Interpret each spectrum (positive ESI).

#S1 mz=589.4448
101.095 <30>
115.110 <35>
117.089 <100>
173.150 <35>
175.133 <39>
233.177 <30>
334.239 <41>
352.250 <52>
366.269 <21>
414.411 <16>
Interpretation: Best ion formula, uncertain: C36H61O6+. A better scan would help confirm this. Some main peaks are unassigned, so the spectrum may be mixed. It comes off at 8.6 min.

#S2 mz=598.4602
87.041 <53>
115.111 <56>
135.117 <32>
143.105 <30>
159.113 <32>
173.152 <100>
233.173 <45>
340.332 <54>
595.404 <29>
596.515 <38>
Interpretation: Low-mass fragments fit 173.152 C10H21O2+, 115.111 C7H15O+. It comes off at 8.6 min.

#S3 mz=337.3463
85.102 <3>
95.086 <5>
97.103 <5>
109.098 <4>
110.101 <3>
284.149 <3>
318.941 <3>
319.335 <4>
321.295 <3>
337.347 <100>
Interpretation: No annotation. It comes off at 8.6 min.

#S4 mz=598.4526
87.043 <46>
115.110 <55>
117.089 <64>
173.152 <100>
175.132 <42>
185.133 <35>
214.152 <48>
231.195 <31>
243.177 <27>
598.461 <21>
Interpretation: Best ion formula, uncertain: C30H64NO10+. A better scan would help confirm this. It comes off at 8.7 min.
Assigned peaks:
- 231.195 C16H25N+•
- 175.132 C9H19O3+
- 173.152 C10H21O2+
- 117.089 C6H13O2+
- 115.110 C7H15O+
- 87.043 C4H7O2+

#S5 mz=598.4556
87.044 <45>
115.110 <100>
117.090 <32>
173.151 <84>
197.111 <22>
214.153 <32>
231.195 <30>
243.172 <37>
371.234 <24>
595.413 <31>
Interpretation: Best ion formula, uncertain: C30H64NO10+. A better scan would help confirm this. It comes off at 8.7 min.
Assigned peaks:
- 243.172 C17H23O+
- 231.195 C16H25N+•
- 173.151 C10H21O2+
- 117.090 C6H13O2+
- 115.110 C7H15O+
- 87.044 C4H7O2+

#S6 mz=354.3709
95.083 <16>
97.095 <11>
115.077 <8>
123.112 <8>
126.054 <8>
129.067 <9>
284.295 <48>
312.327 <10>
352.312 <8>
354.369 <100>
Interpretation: Ion formula C23H48NO+; adduct and structure open. A better scan would help confirm this. It comes off at 8.7 min.

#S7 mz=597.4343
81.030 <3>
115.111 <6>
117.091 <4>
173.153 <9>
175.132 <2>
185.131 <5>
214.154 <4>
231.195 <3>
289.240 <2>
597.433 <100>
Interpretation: Low-mass fragments fit 173.153 C10H21O2+, 117.091 C6H13O2+, 115.111 C7H15O+. It comes off at 8.7 min.

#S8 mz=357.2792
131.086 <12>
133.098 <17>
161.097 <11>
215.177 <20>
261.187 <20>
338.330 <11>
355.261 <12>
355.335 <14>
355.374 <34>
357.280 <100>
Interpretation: Unassigned. It comes off at 8.7 min.

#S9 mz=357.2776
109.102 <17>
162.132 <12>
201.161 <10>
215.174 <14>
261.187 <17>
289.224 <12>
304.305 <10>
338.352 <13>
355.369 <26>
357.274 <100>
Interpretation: Ion formula C24H37O2+; adduct and structure open. A better scan would help confirm this. It comes off at 8.7 min.

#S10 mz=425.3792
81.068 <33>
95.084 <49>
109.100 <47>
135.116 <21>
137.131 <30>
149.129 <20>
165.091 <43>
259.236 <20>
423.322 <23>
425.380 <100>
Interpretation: Low-mass fragments fit 137.131 C10H17+, 135.116 C10H15+, 109.100 C8H13+. It comes off at 8.8 min.

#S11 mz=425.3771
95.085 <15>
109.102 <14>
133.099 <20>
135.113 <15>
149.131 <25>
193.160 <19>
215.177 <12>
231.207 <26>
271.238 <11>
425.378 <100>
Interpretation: Low-mass fragments fit 149.131 C11H17+, 95.085 C7H11+. It comes off at 8.8 min.

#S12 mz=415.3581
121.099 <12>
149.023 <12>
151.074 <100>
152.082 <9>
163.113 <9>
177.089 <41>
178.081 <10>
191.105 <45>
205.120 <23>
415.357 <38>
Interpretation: Best ion formula, uncertain: C28H47O2+. It comes off at 8.8 min.
Structure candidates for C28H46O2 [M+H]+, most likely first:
- CC(C)=CCCC(C)CCCC(C)CCCC1(C)CCc2cc(O)c(C)c(C)c2O1 (14%)
- CC(=CCCC1(C)CCc2cc(O)c(C)c(C)c2O1)CCCC(C)CCCC(C)C (10%)
- CC(=CCCC(C)CCCC1(C)CCc2cc(O)c(C)c(C)c2O1)CCCC(C)C (8%)
- CC(=CCCC(C)CCCC1(C)CCc2c(C)c(O)cc(C)c2O1)CCCC(C)C (7%)
- CC(=CCCC1(C)CCc2c(C)c(O)cc(C)c2O1)CCCC(C)CCCC(C)C (5%)
- other (56%)
Assigned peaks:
- 415.357 precursor
- 205.120 C13H17O2+
- 191.105 C12H15O2+
- 177.089 C11H13O2+
- 151.074 C9H11O2+
- 121.099 C9H13+

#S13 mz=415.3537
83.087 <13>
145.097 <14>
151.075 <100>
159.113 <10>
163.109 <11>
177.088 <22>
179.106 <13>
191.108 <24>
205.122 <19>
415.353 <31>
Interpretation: Low-mass fragments fit 151.075 C9H11O2+. Ranked ion formulas (unconfirmed): C23H47N2O4+, score 0.23. It comes off at 8.8 min.

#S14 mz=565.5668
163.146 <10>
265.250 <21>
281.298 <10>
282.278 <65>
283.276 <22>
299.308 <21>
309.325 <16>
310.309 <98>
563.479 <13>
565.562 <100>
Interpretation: Best ion formula, uncertain: C36H73N2O2+. It comes off at 8.8 min.
Structure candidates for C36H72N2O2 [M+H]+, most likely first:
- N-[2-(hexadecanoylamino)ethyl]octadecanamide, CCCCCCCCCCCCCCCCCC(=O)NCCNC(=O)CCCCCCCCCCCCCCC (32%)
- N-[4-(hexadecanoylamino)butyl]hexadecanamide, CCCCCCCCCCCCCCCC(=O)NCCCCNC(=O)CCCCCCCCCCCCCCC (9%)
- other (59%)
Assigned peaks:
- 565.562 precursor
- 310.309 C20H40NO+
- 309.325 C20H41N2+
- 282.278 C18H36NO+
- 265.250 C18H33O+
- 163.146 C12H19+

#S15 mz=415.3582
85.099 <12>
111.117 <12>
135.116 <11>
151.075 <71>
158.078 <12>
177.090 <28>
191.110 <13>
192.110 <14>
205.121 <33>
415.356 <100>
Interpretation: Best ion formula, uncertain: C28H47O2+. A better scan would help confirm this. It comes off at 8.8 min.

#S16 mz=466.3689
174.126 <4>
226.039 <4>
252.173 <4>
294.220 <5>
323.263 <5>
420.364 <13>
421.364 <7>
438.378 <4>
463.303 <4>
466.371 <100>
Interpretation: Low-mass fragments fit 174.126 C12H16N+. It comes off at 8.8 min.

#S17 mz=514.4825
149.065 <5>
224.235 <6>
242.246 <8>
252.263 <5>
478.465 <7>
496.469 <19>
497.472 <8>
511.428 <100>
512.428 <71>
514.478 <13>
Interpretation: Ion formula C31H64NO4+; adduct and structure open. A better scan would help confirm this. Some main peaks are unassigned, so the spectrum may be mixed. It comes off at 8.8 min.

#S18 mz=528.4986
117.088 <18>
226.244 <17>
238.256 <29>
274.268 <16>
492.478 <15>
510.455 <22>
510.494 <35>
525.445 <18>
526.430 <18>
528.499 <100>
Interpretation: Not annotated. It comes off at 8.8 min.

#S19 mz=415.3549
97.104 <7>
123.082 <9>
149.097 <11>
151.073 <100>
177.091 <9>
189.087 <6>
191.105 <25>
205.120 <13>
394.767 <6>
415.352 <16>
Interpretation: Best ion formula, uncertain: C28H47O2+. A better scan would help confirm this. It comes off at 8.9 min.
Structure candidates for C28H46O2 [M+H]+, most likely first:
- CC(=CCCC1(C)CCc2cc(O)c(C)c(C)c2O1)CCCC(C)CCCC(C)C (10%)
- CC(=CCCC(C)CCCC1(C)CCc2cc(O)c(C)c(C)c2O1)CCCC(C)C (8%)
- CC(C)=CCCC(C)CCCC(C)CCCC1(C)CCc2cc(O)c(C)c(C)c2O1 (7%)
- CC(=CCCC(C)CCCC1(C)CCc2c(C)c(O)cc(C)c2O1)CCCC(C)C (6%)
- dehydro-gamma-tocopherol, Cc1c(O)cc2c(c1C)OC(C)(CCCC(C)CCCC(C)CCCC(C)C)C=C2 (6%)
- other (63%)
Assigned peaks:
- 415.352 precursor
- 205.120 C13H17O2+
- 191.105 C12H15O2+
- 151.073 C9H11O2+

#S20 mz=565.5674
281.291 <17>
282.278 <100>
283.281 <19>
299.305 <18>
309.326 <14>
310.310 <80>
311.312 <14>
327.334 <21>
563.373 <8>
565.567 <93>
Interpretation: Ranked ion formulas (unconfirmed): C36H73N2O2+, score 0.41. It comes off at 8.9 min.

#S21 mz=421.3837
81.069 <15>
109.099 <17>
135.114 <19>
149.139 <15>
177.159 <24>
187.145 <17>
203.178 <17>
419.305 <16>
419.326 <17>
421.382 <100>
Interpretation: Best ion formula, uncertain: C31H49+. A better scan would help confirm this. It comes off at 8.9 min.

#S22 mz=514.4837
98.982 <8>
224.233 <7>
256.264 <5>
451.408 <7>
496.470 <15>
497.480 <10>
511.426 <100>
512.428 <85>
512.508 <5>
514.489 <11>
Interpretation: Best ion formula, uncertain: C31H64NO4+. Some main peaks are unassigned, so the spectrum may be mixed. It comes off at 8.9 min.

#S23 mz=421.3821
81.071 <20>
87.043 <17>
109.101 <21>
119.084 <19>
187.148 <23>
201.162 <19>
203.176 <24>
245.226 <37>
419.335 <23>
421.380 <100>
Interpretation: Best ion formula, uncertain: C31H49+. A better scan would help confirm this. It comes off at 8.9 min.

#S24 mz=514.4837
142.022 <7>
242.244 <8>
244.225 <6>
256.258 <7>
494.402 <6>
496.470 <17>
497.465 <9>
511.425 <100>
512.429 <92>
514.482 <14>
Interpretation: Ion formula C31H64NO4+; adduct and structure open. A better scan would help confirm this. Some main peaks are unassigned, so the spectrum may be mixed. It comes off at 8.9 min.

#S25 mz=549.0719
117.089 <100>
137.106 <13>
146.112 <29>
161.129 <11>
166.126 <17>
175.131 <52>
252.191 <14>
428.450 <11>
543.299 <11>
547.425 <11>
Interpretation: Low-mass fragments fit 137.106 C8H13N2+. It comes off at 8.9 min.

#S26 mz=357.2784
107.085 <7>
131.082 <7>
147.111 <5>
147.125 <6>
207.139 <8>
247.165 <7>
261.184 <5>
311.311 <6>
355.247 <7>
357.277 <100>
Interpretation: Best ion formula, uncertain: C24H37O2+. It comes off at 8.9 min.

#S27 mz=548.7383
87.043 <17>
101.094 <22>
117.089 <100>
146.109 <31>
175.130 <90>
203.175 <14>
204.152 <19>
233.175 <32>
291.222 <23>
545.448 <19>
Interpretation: Low-mass fragments fit 87.043 C4H7O2+. It comes off at 8.9 min.

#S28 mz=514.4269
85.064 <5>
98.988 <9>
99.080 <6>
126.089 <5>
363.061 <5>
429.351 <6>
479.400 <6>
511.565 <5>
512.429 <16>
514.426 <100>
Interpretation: Low-mass fragments fit 99.080 C6H11O+, 85.064 C5H9O+. It comes off at 9.0 min.

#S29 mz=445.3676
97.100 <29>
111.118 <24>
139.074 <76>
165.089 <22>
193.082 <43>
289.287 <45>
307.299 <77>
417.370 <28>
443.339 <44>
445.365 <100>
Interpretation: Ion formula C29H49O3+; adduct and structure open. A better scan would help confirm this. It comes off at 9.0 min.

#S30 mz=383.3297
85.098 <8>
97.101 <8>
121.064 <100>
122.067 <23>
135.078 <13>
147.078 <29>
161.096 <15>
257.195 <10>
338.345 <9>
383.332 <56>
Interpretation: Ranked ion formulas (unconfirmed): C27H43O+, score 0.64. Assuming C27H43O+: fragment formulas: 147.078 C10H11O+, 121.064 C8H9O+, 97.101 C7H13+. It comes off at 9.0 min.

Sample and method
Organism or sample type: Homo sapiens
Mass spectrometer: maXis
Study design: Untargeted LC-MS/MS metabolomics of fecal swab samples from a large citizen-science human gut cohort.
Clinical group: healthy
Extract: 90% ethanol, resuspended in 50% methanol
Material: feces
Title: AmericanGut3K dataset
Repository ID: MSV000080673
